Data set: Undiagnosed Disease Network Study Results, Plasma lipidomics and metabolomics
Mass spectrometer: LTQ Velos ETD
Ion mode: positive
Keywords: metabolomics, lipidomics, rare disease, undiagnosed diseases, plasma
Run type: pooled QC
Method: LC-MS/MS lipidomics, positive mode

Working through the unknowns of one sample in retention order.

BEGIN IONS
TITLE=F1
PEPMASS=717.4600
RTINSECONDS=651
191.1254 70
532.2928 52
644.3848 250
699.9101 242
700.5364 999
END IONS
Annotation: Ion formula probably C42H61N4O6+. A better scan would help confirm this. Some main peaks are unassigned, so the spectrum may be mixed.

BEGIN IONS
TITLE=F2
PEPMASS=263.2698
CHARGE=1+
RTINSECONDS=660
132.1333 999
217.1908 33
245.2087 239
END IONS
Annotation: Ion formula probably C14H35N2O2+. A better scan would help confirm this. Some main peaks are unassigned, so the spectrum may be mixed.

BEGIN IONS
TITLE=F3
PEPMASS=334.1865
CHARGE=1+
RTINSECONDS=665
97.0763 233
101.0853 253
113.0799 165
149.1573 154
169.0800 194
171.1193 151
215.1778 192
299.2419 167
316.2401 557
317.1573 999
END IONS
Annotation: By mass alone: 97.0763 C5H9N2+. Formula: undetermined. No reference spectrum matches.

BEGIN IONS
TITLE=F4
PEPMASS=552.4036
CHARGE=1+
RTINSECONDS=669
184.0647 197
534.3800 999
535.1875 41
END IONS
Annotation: Composition C28H59NO7P+; not identified further. A better scan would help confirm this. Some main peaks are unassigned, so the spectrum may be mixed.

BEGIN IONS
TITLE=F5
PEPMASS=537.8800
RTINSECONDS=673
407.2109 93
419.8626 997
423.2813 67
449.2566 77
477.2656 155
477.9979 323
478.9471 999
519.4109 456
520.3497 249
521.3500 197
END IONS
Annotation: Reads as inorganic or metal-containing ion. A better scan would help confirm this. Confidence 0.78.

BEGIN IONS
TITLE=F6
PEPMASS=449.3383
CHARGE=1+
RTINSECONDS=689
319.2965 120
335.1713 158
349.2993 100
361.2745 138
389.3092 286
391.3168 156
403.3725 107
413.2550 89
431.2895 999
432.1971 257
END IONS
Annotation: Ion formula probably C26H45N2O4+. A better scan would help confirm this.

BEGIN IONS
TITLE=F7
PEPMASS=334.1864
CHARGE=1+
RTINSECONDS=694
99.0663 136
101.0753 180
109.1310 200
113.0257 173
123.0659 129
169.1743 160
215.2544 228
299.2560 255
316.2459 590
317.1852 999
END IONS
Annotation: Composition C15H28NO7+; not identified further. A better scan would help confirm this.

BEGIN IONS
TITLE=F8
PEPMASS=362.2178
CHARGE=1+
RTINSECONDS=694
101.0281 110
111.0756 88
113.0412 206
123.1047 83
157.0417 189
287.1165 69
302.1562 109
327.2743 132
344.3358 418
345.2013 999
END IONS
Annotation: Composition C17H32NO7+; not identified further. A better scan would help confirm this.

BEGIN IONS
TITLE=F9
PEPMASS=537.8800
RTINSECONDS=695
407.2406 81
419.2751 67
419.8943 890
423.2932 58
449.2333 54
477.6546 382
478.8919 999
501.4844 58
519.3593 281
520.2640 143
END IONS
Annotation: Reads as inorganic or metal-containing ion. A better scan would help confirm this. Confidence 0.78.

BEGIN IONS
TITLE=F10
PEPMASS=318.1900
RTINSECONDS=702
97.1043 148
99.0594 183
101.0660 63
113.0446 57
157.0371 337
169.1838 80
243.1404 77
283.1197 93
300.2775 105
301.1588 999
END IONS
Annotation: Ion formula probably C15H28NO6+. A better scan would help confirm this.

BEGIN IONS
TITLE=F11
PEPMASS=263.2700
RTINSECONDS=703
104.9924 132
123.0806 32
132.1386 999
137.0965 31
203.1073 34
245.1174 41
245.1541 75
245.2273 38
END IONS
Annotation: Ion formula probably C14H35N2O2+. Confidence 0.74.
Assigned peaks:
- 132.1386 C7H18NO+

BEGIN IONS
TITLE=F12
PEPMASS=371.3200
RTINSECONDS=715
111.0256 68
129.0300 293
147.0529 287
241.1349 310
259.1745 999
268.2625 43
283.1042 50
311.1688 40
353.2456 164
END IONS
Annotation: Reads as siloxane background ion. A better scan would help confirm this. Confidence 0.93.

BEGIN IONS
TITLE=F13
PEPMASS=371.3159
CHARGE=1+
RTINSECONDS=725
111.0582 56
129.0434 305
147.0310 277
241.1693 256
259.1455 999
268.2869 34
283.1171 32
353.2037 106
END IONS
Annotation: Composition C22H43O4+; not identified further. A better scan would help confirm this. Some main peaks are unassigned, so the spectrum may be mixed.

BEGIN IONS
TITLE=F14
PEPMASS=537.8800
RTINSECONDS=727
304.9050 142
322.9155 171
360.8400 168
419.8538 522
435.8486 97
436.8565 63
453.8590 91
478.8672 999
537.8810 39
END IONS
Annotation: Reads as inorganic or metal-containing ion. Confidence 0.80.

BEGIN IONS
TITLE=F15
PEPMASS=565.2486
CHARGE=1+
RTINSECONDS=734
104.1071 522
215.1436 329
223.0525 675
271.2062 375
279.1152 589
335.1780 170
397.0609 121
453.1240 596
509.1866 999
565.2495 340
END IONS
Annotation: Ion formula probably C29H43O7P2+. Confidence 0.58.
Assigned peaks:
- 215.1436 C15H19O+
- 223.0525 C11H12O3P+
- 271.2062 C19H27O+
- 279.1152 C15H20O3P+
- 335.1780 C19H28O3P+
- 397.0609 C17H19O7P2+
- 453.1240 C21H27O7P2+
- 509.1866 C25H35O7P2+ (C4H8 lost)
- 565.2495 precursor

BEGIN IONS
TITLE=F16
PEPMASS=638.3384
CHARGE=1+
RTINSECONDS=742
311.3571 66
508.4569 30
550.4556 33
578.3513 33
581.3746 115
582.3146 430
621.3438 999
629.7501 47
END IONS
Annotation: Ion formula probably C33H54NO7P2+. This ion alone may not settle the call. Some main peaks are unassigned, so the spectrum may be mixed.

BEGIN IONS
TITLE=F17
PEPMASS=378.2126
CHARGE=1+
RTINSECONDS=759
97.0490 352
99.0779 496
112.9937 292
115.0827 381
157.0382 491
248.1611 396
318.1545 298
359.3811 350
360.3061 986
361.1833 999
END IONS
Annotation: Ion formula probably C17H32NO8+. A better scan would help confirm this.

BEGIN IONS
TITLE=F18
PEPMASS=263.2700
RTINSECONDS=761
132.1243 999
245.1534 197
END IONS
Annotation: Ion formula probably C14H35N2O2+. A better scan would help confirm this.

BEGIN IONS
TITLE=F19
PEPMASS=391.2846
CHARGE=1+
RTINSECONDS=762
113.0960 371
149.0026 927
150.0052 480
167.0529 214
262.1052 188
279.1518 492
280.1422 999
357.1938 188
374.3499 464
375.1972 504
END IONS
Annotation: Ion formula probably C24H39O4+. Some main peaks are unassigned, so the spectrum may be mixed.

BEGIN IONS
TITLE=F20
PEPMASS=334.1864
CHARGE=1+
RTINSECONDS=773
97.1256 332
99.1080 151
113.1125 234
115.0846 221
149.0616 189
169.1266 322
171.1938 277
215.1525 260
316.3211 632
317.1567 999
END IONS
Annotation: Formula: undetermined. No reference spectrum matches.

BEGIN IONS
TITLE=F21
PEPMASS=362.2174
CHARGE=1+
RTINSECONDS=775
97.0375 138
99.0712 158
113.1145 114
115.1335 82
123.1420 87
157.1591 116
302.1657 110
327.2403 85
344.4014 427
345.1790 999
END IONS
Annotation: Composition C17H32NO7+; not identified further. A better scan would help confirm this.

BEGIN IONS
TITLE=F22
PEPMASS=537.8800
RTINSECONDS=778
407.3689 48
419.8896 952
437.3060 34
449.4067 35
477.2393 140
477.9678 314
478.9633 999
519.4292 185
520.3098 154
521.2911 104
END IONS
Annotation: Reads as inorganic or metal-containing ion. A better scan would help confirm this. Confidence 0.78.

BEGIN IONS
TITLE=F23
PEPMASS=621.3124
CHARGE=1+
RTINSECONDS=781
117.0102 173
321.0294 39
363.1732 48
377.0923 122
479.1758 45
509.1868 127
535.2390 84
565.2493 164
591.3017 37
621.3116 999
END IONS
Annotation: C33H51O7P2+; most likely C33H50O7P2 as [M+H]+. No structure assigned. A better scan would help confirm this. Confidence 0.84.
Possible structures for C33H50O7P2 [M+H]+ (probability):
- CC(C)(C)c1ccc(OP2OCC3(CO2)COP(=O)(Oc2ccc(C(C)(C)C)cc2C(C)(C)C)OC3)c(C(C)(C)C)c1 (0.29)
- CC(C)(C)c1ccc(OP2(=O)OCC3(CO2)COP(=O)(c2ccc(C(C)(C)C)cc2C(C)(C)C)OC3)c(C(C)(C)C)c1 (in silico) (0.03)
- not listed (0.68)
Assigned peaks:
- 321.0294 C11H15O7P2+
- 363.1732 C20H28O4P+
- 377.0923 C15H23O7P2+
- 479.1758 C24H33O6P2+
- 509.1868 C25H35O7P2+
- 535.2390 C28H41O6P2+ (C5H10O lost)
- 565.2493 C29H43O7P2+ (C4H8 lost)
- 591.3017 C32H49O6P2+ (CH2O lost)
- 621.3116 precursor

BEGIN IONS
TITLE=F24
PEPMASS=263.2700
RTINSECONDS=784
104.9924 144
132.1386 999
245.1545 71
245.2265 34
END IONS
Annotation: Ion formula probably C14H35N2O2+. Confidence 0.74.
Assigned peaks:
- 132.1386 C7H18NO+

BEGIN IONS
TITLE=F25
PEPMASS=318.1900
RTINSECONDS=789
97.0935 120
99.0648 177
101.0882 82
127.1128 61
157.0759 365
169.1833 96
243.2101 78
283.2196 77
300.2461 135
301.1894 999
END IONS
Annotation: Composition C15H28NO6+; not identified further. A better scan would help confirm this. Confidence 0.97.
Assigned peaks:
- 127.1128 C8H15O+

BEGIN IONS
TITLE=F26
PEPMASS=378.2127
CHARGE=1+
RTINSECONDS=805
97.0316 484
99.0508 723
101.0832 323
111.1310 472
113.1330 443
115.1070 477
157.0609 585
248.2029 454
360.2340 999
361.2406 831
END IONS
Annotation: Ion formula probably C17H32NO8+. A better scan would help confirm this.

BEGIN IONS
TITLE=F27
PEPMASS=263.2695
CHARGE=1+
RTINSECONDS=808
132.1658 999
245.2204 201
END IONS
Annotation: Ion formula probably C14H35N2O2+. A better scan would help confirm this. Some main peaks are unassigned, so the spectrum may be mixed.

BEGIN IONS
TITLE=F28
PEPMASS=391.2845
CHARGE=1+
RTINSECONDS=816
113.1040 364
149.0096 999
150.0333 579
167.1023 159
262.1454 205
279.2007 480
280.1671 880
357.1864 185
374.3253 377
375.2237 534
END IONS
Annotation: Ion formula probably C24H39O4+. A better scan would help confirm this. Some main peaks are unassigned, so the spectrum may be mixed.

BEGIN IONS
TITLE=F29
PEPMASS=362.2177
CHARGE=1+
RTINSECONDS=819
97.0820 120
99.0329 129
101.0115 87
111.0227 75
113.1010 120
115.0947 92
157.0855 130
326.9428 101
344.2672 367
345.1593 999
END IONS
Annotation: Composition C17H32NO7+; not identified further. A better scan would help confirm this.

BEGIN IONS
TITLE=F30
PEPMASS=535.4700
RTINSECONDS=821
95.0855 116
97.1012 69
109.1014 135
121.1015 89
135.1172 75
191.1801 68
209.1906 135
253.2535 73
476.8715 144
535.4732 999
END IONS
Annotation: Ion formula probably C34H63O4+. A better scan would help confirm this. Confidence 0.71.
Assigned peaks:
- 95.0855 C7H11+
- 97.1012 C7H13+
- 109.1014 C8H13+
- 121.1015 C9H13+
- 135.1172 C10H15+
- 191.1801 C14H23+
- 209.1906 C14H25O+
- 253.2535 C17H33O+
- 535.4732 precursor
